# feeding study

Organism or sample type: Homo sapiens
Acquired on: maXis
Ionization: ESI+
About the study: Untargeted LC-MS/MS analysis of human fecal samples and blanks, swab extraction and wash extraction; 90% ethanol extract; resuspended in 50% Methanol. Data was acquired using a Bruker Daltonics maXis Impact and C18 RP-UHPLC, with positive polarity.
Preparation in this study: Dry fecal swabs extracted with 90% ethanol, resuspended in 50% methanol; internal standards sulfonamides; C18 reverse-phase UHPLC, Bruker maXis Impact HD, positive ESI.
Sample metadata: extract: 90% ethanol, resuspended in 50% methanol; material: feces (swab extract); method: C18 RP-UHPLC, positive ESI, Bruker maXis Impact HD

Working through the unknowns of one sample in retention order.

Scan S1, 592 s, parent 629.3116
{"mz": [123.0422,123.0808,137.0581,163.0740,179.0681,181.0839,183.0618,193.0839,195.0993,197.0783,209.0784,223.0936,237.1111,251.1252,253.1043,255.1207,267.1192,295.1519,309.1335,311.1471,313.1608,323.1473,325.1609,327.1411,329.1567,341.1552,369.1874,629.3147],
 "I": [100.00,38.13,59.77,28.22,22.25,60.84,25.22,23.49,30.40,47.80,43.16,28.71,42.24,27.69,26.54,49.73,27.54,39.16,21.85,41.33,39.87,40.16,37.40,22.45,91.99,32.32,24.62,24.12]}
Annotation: Ranked ion formulas (unconfirmed): C29H50NaO13+, score 0.09.

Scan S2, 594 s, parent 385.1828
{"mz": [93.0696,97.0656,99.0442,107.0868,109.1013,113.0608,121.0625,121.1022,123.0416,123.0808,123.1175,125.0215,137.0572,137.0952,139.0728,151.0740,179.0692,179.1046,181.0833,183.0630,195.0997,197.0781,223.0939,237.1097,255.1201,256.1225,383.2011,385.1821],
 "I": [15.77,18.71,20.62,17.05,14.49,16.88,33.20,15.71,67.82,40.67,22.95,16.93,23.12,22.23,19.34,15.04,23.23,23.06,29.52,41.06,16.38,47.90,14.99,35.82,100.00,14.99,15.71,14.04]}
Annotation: Low-mass fragments fit 123.1175 C9H15+, 121.1022 C9H13+, 107.0868 C8H11+. Ranked ion formulas (unconfirmed): C17H30NaO8+, score 0.13.

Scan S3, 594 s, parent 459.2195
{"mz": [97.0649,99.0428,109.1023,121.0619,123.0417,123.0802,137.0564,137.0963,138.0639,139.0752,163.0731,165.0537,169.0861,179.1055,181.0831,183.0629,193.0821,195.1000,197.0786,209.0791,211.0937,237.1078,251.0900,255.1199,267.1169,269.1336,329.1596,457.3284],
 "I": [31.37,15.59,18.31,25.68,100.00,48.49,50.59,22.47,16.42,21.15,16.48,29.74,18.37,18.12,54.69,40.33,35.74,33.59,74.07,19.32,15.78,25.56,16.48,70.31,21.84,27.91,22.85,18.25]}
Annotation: Low-mass fragments fit 109.1023 C8H13+.

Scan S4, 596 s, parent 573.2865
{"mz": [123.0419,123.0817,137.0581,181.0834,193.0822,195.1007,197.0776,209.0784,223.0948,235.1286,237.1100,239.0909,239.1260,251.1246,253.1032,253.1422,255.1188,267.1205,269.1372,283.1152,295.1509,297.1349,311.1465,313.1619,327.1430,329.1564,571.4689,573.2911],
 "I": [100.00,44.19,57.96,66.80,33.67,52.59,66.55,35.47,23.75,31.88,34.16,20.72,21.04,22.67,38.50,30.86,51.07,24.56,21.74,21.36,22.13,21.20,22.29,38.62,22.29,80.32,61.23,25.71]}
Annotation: Ranked ion formulas (unconfirmed): C26H46NaO12+, score 0.10.

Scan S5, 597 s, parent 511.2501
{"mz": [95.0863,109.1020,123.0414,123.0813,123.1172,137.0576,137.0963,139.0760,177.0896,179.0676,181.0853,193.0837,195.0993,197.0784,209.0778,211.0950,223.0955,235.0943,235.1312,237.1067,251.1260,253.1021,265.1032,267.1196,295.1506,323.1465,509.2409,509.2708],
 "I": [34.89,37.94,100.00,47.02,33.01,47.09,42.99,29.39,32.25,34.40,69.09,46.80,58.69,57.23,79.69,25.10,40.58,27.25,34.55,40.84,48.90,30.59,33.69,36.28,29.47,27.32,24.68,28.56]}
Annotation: Best ion formula, uncertain: C22H35N6O8+. The call may need more than this one scan.
Possible structures for C22H34N6O8 [M+H]+ (probability): 39% CC(NC(=O)C1CCCN1C(=O)CNC(=O)C1CC(O)CN1C(=O)C1CCCN1C(=O)CN)C(=O)O; 61% other
Peak formulas, by exact mass: m/z 95.0863 C7H11+; m/z 109.1020 C8H13+; m/z 123.1172 C9H15+; m/z 137.0963 C9H13O+; m/z 139.0760 C8H11O2+

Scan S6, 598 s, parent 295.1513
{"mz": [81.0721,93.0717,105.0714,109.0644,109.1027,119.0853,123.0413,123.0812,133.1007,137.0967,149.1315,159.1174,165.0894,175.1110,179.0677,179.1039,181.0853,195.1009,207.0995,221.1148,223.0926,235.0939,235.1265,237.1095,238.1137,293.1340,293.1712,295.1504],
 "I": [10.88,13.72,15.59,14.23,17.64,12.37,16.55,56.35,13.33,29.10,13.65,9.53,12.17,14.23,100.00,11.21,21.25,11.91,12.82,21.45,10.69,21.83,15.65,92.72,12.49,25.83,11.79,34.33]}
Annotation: Likely formula C14H24O5 ([M+Na]+, ion C14H24NaO5+). This scan alone may not settle the call.
Peak formulas, by exact mass: m/z 105.0714 C8H9+; m/z 109.0644 C7H9O+; m/z 109.1027 C8H13+; m/z 119.0853 C9H11+; m/z 133.1007 C10H13+; m/z 137.0967 C9H13O+; m/z 159.1174 C12H15+; m/z 179.1039 C9H16NaO2+; m/z 221.1148 C11H18NaO3+ (C3H6O2 lost); m/z 235.0939 C11H16NaO4+ (C3H8O lost)

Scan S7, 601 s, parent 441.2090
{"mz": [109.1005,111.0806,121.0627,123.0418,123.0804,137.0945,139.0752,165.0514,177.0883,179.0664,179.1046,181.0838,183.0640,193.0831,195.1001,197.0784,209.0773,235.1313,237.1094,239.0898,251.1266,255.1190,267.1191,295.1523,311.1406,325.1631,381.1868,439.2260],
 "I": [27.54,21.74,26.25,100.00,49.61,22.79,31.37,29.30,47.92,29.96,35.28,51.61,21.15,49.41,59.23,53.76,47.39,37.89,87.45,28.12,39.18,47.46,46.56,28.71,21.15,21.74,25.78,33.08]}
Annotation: Likely formula C20H34O9 ([M+Na]+, ion C20H34NaO9+). This scan alone may not settle the call.
Peak formulas, by exact mass: m/z 111.0806 C7H11O+; m/z 121.0627 C6H10NaO+; m/z 139.0752 C8H11O2+; m/z 165.0514 C7H10NaO3+; m/z 179.1046 C9H16NaO2+; m/z 381.1868 C18H30NaO7+ (C2H4O2 lost)

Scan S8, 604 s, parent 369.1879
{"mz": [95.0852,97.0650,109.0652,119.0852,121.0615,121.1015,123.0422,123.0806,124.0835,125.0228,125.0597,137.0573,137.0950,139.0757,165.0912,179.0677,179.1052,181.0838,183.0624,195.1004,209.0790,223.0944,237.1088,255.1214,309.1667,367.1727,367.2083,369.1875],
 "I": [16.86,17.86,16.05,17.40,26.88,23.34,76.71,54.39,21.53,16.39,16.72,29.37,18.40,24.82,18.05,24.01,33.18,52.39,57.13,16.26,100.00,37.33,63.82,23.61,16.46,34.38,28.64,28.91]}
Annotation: Best ion formula, uncertain: C17H30NaO7+. This scan alone may not settle the call.
Peak formulas, by exact mass: m/z 95.0852 C7H11+; m/z 97.0650 C6H9O+; m/z 109.0652 C7H9O+; m/z 119.0852 C9H11+; m/z 121.0615 C6H10NaO+; m/z 121.1015 C9H13+; m/z 125.0228 C6H5O3+; m/z 125.0597 C7H9O2+; m/z 139.0757 C8H11O2+; m/z 165.0912 C10H13O2+; m/z 309.1667 C15H26NaO5+ (C2H4O2 lost); m/z 369.1875 C17H30NaO7+ (precursor)

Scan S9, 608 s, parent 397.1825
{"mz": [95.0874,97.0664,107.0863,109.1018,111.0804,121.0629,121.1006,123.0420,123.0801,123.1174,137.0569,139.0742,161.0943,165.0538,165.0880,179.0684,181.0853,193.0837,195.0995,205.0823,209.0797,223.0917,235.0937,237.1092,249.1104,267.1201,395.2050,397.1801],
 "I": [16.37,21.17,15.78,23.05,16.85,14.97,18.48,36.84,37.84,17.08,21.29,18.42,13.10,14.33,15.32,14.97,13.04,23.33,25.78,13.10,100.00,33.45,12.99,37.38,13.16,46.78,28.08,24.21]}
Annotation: Likely formula C18H30O8 ([M+Na]+, ion C18H30NaO8+).
Peak formulas, by exact mass: m/z 97.0664 C6H9O+; m/z 107.0863 C8H11+; m/z 109.1018 C8H13+; m/z 111.0804 C7H11O+; m/z 121.0629 C6H10NaO+; m/z 121.1006 C9H13+; m/z 123.1174 C9H15+; m/z 161.0943 C9H14NaO+; m/z 165.0880 C8H14NaO2+; m/z 205.0823 C10H14NaO3+; m/z 235.0937 C11H16NaO4+; m/z 249.1104 C12H18NaO4+; m/z 397.1801 C18H30NaO8+ (precursor)

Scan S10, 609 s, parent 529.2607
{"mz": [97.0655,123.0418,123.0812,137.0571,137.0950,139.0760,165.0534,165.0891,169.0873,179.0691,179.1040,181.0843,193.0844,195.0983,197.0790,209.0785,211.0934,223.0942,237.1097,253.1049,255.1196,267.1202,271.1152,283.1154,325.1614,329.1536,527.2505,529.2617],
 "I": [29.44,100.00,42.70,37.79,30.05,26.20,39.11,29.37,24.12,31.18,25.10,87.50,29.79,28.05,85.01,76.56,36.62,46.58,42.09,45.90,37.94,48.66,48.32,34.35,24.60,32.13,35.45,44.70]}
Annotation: Ranked ion formulas (unconfirmed): C24H42NaO11+, score 0.12.

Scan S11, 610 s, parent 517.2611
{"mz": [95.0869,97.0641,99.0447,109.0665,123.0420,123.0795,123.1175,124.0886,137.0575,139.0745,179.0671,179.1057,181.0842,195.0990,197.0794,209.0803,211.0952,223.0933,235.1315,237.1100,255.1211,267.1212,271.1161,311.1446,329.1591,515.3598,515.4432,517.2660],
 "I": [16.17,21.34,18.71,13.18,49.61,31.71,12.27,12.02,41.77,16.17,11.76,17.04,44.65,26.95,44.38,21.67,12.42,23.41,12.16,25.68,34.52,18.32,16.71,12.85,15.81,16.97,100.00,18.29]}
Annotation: Low-mass fragments fit 123.1175 C9H15+, 95.0869 C7H11+.

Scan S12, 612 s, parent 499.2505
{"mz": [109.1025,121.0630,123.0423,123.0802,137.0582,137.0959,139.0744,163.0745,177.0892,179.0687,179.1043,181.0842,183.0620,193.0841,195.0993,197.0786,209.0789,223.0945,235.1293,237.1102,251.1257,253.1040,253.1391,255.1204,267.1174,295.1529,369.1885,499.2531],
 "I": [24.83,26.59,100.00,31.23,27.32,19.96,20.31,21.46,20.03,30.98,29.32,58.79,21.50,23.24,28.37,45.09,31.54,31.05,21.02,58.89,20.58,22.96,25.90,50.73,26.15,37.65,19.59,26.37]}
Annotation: Low-mass fragments fit 109.1025 C8H13+. Ranked ion formulas (unconfirmed): C23H40NaO10+, score 0.13.

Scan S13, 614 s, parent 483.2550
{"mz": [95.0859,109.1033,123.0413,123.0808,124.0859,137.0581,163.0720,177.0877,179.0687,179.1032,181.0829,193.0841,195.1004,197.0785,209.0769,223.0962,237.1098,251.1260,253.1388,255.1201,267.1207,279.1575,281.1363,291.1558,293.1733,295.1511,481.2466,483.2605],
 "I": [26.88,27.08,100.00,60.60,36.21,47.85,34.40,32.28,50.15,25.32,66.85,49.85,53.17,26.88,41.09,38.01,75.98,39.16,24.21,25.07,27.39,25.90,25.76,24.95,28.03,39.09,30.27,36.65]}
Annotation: Low-mass fragments fit 95.0859 C7H11+.

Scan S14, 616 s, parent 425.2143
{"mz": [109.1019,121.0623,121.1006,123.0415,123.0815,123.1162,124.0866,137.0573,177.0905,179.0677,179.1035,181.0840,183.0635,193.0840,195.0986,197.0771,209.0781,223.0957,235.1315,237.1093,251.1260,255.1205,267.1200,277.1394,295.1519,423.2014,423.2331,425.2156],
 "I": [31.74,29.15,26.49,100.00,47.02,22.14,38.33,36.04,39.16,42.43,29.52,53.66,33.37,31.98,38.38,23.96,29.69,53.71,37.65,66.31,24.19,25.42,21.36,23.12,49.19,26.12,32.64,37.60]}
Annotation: Likely formula C20H34O8 ([M+Na]+, ion C20H34NaO8+).
Peak formulas, by exact mass: m/z 109.1019 C8H13+; m/z 121.0623 C6H10NaO+; m/z 121.1006 C9H13+; m/z 123.1162 C9H15+; m/z 179.1035 C9H16NaO2+; m/z 277.1394 C14H22NaO4+; m/z 425.2156 C20H34NaO8+ (precursor)

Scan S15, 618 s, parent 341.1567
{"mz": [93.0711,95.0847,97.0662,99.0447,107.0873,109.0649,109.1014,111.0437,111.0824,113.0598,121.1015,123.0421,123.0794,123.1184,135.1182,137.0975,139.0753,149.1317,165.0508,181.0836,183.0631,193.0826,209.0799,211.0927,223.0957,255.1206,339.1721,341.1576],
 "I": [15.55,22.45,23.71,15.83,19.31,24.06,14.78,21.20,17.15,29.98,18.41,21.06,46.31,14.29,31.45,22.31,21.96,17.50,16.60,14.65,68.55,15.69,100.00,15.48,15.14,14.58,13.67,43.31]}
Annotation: Best ion formula, uncertain: C17H25O7+. This scan alone may not settle the call.
Peak formulas, by exact mass: m/z 93.0711 C7H9+; m/z 95.0847 C7H11+; m/z 97.0662 C6H9O+; m/z 99.0447 C5H7O2+; m/z 109.0649 C7H9O+; m/z 109.1014 C8H13+; m/z 111.0437 C6H7O2+; m/z 113.0598 C6H9O2+; m/z 121.1015 C9H13+; m/z 123.1184 C9H15+; m/z 135.1182 C10H15+; m/z 137.0975 C9H13O+; m/z 139.0753 C8H11O2+; m/z 149.1317 C11H17+; m/z 341.1576 C17H25O7+ (precursor)
